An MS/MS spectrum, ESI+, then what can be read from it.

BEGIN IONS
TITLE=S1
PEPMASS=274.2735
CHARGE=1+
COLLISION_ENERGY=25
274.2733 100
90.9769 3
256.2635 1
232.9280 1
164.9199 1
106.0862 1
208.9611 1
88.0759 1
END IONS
Ion formula probably C16H36NO2+. RT = 1322 s

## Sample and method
Species: Homo sapiens
Instrument: ABI Sciex 6600 TripleTOF
Material: Cultured cells
Genotype: circLARP2 knockout
Strain: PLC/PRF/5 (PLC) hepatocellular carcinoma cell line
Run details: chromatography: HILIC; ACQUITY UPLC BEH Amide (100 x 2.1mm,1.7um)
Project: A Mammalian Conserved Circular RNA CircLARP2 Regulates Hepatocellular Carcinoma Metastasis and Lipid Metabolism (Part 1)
